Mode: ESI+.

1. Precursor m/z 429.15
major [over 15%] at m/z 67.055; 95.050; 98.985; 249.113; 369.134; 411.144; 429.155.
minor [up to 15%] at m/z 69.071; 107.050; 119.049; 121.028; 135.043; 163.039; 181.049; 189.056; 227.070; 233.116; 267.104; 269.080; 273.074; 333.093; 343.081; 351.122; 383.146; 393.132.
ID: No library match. No formula scored well. Low-mass fragments fit 121.028 C7H5O2+, 95.050 C6H7O+. It comes off at 3.4 min.

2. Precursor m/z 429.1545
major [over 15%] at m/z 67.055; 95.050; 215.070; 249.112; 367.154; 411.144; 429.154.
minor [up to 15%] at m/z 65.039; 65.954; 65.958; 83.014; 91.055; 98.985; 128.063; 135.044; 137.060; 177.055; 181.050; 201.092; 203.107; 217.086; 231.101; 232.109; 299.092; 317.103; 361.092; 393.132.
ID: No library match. No formula scored well. Low-mass fragments fit 137.060 C8H9O2+, 95.050 C6H7O+. It comes off at 3.3 min.

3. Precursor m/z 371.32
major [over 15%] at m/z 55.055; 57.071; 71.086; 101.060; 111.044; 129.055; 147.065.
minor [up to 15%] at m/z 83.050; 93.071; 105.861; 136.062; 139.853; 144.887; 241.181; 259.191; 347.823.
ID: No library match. No formula scored well. Low-mass fragments fit 129.055 C6H9O3+, 111.044 C6H7O2+, 101.060 C5H9O2+. It comes off at 3.3 min.

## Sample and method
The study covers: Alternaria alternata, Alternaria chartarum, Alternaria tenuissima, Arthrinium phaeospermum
Mass spectrometer: Q Exactive Plus
Preparation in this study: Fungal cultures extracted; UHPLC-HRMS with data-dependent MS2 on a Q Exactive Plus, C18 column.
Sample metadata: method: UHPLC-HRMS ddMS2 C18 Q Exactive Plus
Project: environmental fungi dataset 01
Repository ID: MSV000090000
